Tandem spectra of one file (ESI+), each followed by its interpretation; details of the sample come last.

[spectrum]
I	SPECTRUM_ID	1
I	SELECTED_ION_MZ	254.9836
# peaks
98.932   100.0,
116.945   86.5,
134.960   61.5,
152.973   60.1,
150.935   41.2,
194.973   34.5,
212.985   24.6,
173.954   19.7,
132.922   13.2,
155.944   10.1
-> Likely inorganic or metal-containing ion. Confidence 0.80. RT = 601 s

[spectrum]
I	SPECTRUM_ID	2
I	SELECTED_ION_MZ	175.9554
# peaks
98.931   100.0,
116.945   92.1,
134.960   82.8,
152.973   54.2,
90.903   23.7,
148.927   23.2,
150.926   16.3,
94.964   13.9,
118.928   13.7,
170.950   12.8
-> Likely inorganic or metal-containing ion. Confidence 0.80. RT = 575 s

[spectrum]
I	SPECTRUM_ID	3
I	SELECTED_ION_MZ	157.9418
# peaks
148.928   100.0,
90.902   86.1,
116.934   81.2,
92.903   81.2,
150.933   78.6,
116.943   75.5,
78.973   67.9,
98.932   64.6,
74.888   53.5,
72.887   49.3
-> Likely inorganic or metal-containing ion. Confidence 0.80. RT = 575 s

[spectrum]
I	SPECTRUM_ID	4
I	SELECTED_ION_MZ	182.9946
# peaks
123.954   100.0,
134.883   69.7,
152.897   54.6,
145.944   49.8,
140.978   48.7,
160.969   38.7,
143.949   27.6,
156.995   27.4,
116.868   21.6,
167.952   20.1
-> Likely inorganic or metal-containing ion. Confidence 0.80. RT = 600 s

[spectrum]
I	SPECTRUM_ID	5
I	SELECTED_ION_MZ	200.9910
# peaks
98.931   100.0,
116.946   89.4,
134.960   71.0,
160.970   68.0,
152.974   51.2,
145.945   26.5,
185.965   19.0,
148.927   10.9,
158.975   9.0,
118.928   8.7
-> Likely inorganic or metal-containing ion. Confidence 0.80. RT = 592 s

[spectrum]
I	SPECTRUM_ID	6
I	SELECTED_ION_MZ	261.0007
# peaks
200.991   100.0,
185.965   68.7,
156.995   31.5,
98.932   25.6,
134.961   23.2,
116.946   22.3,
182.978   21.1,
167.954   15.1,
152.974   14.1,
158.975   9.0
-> Likely inorganic or metal-containing ion. Confidence 0.80. RT = 596 s

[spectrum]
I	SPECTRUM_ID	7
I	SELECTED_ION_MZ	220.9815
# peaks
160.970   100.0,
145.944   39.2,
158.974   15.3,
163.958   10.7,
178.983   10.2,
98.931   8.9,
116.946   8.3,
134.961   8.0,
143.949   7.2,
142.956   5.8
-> Likely inorganic or metal-containing ion. Confidence 0.80. RT = 592 s

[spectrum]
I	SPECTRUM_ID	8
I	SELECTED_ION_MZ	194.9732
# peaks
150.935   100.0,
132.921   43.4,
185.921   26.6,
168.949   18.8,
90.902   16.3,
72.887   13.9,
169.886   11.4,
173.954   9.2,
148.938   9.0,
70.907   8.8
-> Likely inorganic or metal-containing ion. Confidence 0.80. RT = 575 s

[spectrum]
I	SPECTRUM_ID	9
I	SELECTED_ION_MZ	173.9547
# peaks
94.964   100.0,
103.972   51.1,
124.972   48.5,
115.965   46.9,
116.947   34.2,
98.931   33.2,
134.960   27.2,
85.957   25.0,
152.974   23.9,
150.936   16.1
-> Likely inorganic or metal-containing ion. Confidence 0.80. RT = 593 s

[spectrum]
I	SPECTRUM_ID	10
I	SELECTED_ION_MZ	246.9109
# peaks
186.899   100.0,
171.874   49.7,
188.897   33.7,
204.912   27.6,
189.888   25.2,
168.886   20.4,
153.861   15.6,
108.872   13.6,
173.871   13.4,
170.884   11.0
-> Likely inorganic or metal-containing ion. Confidence 0.80. RT = 600 s

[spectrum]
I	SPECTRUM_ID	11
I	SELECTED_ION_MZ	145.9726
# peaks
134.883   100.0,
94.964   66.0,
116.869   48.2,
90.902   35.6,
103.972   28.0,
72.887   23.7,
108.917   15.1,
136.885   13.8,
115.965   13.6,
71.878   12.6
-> Likely inorganic or metal-containing ion. Confidence 0.80. RT = 582 s

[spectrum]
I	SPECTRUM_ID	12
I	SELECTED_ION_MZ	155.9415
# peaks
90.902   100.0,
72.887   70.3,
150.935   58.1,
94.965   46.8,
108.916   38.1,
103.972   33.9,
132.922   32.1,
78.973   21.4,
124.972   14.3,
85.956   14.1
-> Likely inorganic or metal-containing ion. Confidence 0.80. RT = 583 s

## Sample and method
Instrument: impact HD
Run type: blank
Data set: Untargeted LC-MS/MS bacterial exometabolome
Tags: Natural products
MassIVE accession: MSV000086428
